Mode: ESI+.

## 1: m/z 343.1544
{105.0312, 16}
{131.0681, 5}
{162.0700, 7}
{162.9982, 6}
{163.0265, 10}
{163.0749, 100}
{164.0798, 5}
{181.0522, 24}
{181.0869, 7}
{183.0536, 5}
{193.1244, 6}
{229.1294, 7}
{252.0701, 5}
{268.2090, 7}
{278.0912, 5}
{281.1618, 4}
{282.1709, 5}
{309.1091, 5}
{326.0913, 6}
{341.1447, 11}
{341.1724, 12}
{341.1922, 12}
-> Likely Di(propylene glycol) dibenzoate, CC(COCC(C)OC(=O)c1ccccc1)OC(=O)c1ccccc1 or a close isomer (C20H22O5, [M+H]+). Confidence 0.74. Elutes at 2.7 min.
Assigned peaks: 309.1091: C19H17O4+ loss of CH6O; 193.1244: C12H17O2+; 181.0869: C10H13O3+; 163.0749: C10H11O2+
Ranked candidates for C20H22O5 [M+H]+: Di(propylene glycol) dibenzoate, CC(COCC(C)OC(=O)c1ccccc1)OC(=O)c1ccccc1 (0.43); something else (0.57)

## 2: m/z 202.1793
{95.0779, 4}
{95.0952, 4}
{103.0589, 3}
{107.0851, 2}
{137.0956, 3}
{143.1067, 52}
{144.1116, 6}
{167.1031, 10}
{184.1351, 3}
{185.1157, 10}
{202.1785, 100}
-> The ion is C11H24NO2+. This scan alone may not settle the call. Confidence 0.97. Elutes at 2.7 min.
Assigned peaks: 202.1785: precursor; 143.1067: C8H15O2+ loss of C3H9N
Ranked candidates for C11H24NO2 [M]+: Hexanoylcholine, CCCCCC(=O)OCC[N+](C)(C)C (0.08); 2-(2,3-dimethylbutanoyloxy)ethyl-trimethylazanium, CC(C)C(C)C(=O)OCC[N+](C)(C)C (0.03); something else (0.89)

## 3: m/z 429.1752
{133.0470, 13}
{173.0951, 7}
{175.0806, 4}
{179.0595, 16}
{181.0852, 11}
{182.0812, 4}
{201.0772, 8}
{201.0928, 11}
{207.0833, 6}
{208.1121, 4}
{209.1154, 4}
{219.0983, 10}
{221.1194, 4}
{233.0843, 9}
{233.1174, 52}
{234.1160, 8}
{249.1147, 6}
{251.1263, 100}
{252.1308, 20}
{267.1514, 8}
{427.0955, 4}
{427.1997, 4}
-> Formula candidates: C21H25N4O6+, score 0.10. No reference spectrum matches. Elutes at 2.7 min.

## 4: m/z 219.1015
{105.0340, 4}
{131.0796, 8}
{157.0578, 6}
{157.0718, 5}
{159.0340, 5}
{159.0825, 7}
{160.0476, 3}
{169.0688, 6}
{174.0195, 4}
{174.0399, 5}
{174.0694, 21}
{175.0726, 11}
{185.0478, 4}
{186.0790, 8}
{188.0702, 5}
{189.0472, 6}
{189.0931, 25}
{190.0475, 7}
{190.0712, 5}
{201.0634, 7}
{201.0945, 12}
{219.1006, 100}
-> Best ion formula, uncertain: C13H15O3+. Elutes at 2.8 min.

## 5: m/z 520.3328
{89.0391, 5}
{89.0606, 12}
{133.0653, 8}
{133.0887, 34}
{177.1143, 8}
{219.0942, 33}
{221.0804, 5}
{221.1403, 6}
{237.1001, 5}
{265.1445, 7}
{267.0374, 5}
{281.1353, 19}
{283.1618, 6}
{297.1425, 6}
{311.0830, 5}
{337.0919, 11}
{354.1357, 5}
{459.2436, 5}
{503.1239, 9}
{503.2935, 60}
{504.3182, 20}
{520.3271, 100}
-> Best ion formula, uncertain: C22H50NO12+. Elutes at 2.8 min.

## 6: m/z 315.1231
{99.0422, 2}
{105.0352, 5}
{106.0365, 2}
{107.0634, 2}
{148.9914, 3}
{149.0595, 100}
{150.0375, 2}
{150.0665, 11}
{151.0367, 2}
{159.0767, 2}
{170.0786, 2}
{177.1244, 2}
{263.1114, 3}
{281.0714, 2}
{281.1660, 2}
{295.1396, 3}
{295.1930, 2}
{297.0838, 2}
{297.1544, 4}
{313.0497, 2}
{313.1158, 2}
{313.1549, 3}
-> [M+H]+ of C18H18O5; best candidate, uncertain: Diethylene glycol dibenzoate, O=C(OCCOCCOC(=O)c1ccccc1)c1ccccc1. This scan alone may not settle the call. Confidence 0.60. Elutes at 2.8 min.
Assigned peaks: 149.0595: C9H9O2+; 105.0352: C7H5O+
Ranked candidates for C18H18O5 [M+H]+: Diethylene glycol dibenzoate, O=C(OCCOCCOC(=O)c1ccccc1)c1ccccc1 (0.60); something else (0.40)

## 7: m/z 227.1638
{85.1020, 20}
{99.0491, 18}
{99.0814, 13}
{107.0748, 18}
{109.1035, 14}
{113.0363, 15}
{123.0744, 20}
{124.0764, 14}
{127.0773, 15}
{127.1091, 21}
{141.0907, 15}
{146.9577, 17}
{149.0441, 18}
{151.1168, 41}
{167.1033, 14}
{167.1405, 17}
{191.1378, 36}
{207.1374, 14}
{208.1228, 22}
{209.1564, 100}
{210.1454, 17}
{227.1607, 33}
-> Best ion formula, uncertain: C13H23O3+. Elutes at 2.8 min.

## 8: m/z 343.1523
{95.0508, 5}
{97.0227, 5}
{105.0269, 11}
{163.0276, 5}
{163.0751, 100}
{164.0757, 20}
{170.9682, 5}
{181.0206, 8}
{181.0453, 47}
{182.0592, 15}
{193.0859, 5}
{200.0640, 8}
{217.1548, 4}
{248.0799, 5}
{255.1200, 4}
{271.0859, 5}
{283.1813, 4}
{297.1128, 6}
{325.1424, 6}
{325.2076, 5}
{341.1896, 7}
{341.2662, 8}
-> Best ion formula, uncertain: C20H23O5+. Confidence 0.62. Elutes at 2.8 min.
Assigned peaks: 325.1424: C20H21O4+ loss of H2O; 297.1128: C18H17O4+ loss of C2H6O; 255.1200: C13H19O5+ loss of C7H4; 193.0859: C11H13O3+; 163.0751: C10H11O2+; 95.0508: C6H7O+
Ranked candidates for C20H22O5 [M+H]+: Di(propylene glycol) dibenzoate, CC(COCC(C)OC(=O)c1ccccc1)OC(=O)c1ccccc1 (0.13); something else (0.87)

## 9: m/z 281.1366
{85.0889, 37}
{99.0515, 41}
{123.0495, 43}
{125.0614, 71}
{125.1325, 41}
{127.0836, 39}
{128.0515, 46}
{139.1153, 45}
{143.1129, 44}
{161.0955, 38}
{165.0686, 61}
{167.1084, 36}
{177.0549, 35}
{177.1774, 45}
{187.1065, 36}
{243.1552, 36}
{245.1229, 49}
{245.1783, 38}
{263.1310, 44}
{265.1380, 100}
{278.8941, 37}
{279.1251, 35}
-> Small ions: 125.1325 C9H17+, 125.0614 C7H9O2+. No confident formula. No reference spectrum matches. Elutes at 2.8 min.

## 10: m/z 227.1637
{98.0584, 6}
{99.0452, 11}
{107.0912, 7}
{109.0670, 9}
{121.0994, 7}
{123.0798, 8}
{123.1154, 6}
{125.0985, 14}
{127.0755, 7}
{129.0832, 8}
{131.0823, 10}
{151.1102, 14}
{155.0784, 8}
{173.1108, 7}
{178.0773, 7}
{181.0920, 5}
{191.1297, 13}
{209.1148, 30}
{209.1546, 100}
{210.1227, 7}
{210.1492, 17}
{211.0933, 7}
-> C13H23O3+; most likely C13H22O3 as [M+H]+. No structure assigned. Confidence 0.74. Elutes at 2.8 min.
Assigned peaks: 209.1546: C13H21O2+ loss of H2O; 151.1102: C10H15O+ loss of C3H8O2; 127.0755: C7H11O2+; 123.1154: C9H15+; 123.0798: C8H11O+; 99.0452: C5H7O2+
Ranked candidates for C13H22O3 [M+H]+: CCC1OC(CC)C2C3OC(CC3CO)C12 (0.10); CC12CCC(O)C(C)(C)C13CCC(C2)OO3 (0.06); something else (0.84)

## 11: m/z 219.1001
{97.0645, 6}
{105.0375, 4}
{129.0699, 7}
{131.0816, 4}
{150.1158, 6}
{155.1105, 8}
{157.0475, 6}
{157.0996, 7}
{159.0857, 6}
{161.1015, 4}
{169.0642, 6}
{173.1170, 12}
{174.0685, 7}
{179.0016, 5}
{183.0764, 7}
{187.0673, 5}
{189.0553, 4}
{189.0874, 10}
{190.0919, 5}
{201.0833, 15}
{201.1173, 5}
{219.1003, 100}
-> The ion is C13H15O3+. This scan alone may not settle the call. Elutes at 2.8 min.

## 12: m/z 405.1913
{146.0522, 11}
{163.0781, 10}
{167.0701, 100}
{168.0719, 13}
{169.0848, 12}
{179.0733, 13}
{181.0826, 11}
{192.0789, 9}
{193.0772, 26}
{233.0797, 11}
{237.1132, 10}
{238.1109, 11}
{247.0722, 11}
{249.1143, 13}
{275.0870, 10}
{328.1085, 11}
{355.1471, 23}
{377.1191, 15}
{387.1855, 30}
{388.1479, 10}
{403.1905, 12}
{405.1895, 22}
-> Best ion formula, uncertain: C22H29O7+. This scan alone may not settle the call. Elutes at 2.8 min.

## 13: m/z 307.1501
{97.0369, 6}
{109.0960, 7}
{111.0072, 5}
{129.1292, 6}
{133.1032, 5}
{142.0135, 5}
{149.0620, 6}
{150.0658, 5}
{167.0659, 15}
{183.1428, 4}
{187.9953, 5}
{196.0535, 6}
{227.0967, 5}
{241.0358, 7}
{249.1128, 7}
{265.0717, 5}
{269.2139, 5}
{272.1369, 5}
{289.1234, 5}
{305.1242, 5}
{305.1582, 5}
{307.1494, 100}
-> Small ions: 129.1292 C8H17O+. No confident formula. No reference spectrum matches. Elutes at 2.9 min.

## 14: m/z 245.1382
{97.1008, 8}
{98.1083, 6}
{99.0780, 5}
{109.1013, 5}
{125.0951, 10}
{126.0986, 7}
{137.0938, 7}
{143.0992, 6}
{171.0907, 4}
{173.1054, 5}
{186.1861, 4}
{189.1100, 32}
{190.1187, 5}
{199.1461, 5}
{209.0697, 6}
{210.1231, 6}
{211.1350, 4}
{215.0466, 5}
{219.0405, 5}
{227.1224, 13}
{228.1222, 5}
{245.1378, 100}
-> The ion is C12H21O5+. This scan alone may not settle the call. Elutes at 2.9 min.

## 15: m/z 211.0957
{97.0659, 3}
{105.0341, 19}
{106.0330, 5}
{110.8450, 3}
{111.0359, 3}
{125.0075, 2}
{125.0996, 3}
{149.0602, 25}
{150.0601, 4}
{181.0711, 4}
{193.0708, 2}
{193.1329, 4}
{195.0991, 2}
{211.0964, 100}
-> [M+H]+ of C11H14O4; best candidate, uncertain: 2-(2-Hydroxyethoxy)ethyl benzoate, O=C(OCCOCCO)c1ccccc1. This scan alone may not settle the call. Confidence 0.52. Elutes at 3.0 min.
Assigned peaks: 211.0964: precursor; 149.0602: C9H9O2+ loss of C2H6O2; 105.0341: C7H5O+; 97.0659: C6H9O+
Ranked candidates for C11H14O4 [M+H]+: 2-(2-Hydroxyethoxy)ethyl benzoate, O=C(OCCOCCO)c1ccccc1 (0.52); 2-(1-hydroxyethoxy)ethyl benzoate, CC(O)OCCOC(=O)c1ccccc1 (0.03); something else (0.45)

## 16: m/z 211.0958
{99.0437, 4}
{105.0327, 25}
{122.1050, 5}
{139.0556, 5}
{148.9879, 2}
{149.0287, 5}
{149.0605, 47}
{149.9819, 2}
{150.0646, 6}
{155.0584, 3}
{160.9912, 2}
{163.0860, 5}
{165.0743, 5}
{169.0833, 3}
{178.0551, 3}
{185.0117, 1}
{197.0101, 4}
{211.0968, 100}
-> Likely 2-(2-Hydroxyethoxy)ethyl benzoate, O=C(OCCOCCO)c1ccccc1 (C11H14O4, [M+H]+). This scan alone may not settle the call. Confidence 0.77. Elutes at 3.0 min.
Assigned peaks: 211.0968: precursor; 149.0605: C9H9O2+ (*CCOC(=O)c1ccccc1); 139.0556: C11H7+ loss of H8O4; 105.0327: C7H5O+ benzoyl; 99.0437: C5H7O2+
Ranked candidates for C11H14O4 [M+H]+: 2-(2-Hydroxyethoxy)ethyl benzoate, O=C(OCCOCCO)c1ccccc1 (0.77); something else (0.23)

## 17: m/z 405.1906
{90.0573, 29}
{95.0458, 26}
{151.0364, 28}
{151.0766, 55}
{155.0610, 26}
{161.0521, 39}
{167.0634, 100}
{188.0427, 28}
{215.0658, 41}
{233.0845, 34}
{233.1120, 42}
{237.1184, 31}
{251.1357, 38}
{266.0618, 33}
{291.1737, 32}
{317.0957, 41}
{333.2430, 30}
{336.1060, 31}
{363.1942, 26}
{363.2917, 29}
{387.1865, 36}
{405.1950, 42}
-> Best ion formula, uncertain: C22H29O7+. This scan alone may not settle the call. Some main peaks are unassigned, so the spectrum may be mixed. Elutes at 3.0 min.

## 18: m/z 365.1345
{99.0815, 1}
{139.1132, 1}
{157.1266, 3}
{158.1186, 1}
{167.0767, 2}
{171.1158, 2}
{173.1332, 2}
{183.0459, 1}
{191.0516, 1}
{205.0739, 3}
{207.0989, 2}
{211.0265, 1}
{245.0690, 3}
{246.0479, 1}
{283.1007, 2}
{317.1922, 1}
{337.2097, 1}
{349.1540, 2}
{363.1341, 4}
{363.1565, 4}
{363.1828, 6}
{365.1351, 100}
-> The ion is C20H22NaO5+. Another ion of the same compound would help confirm this. Elutes at 3.1 min.

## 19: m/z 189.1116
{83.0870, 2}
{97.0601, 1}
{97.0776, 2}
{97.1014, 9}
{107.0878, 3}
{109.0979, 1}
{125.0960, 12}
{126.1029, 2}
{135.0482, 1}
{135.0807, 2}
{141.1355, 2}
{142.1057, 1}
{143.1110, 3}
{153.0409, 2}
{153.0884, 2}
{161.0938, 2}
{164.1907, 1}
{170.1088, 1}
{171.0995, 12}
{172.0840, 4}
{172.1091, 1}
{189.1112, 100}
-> The ion is C9H17O4+. This scan alone may not settle the call. Elutes at 3.1 min.

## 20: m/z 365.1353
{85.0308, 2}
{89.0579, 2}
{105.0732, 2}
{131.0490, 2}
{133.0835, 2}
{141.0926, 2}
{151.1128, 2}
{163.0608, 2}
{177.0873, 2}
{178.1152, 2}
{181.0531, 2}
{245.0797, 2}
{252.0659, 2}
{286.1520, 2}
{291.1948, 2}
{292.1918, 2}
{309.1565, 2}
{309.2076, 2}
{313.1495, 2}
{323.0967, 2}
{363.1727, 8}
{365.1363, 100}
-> Best ion formula, uncertain: C20H22NaO5+. Another ion of the same compound would help confirm this. Elutes at 3.1 min.

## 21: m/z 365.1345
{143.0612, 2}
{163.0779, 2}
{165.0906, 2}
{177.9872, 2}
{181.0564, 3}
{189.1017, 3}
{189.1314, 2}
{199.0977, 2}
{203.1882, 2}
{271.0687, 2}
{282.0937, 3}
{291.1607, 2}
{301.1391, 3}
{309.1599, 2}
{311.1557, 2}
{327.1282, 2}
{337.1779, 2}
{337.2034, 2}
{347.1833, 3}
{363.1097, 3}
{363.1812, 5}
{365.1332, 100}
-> The ion is C20H22NaO5+. Another ion of the same compound would help confirm this. Elutes at 3.2 min.

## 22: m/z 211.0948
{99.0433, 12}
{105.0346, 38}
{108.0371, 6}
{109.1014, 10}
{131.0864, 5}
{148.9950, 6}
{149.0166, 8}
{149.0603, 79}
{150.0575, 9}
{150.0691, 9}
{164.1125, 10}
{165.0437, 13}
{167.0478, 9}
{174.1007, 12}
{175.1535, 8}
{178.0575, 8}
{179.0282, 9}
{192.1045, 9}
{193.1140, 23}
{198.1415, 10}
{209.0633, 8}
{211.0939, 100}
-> The ion is C9H16NaO4+. Another ion of the same compound would help confirm this. Elutes at 3.2 min.

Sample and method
Organism or sample type: Homo sapiens
Instrument: maXis
Study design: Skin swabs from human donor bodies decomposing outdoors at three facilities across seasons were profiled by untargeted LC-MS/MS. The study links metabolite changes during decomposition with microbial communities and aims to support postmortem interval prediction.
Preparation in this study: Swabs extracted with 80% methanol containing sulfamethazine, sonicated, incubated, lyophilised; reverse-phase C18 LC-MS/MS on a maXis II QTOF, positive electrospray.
Material: skin swab
Method: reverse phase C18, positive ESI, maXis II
Clinical group: deceased
Treatment: decomposition of donor body outdoors
Extract: 80% methanol
Dataset: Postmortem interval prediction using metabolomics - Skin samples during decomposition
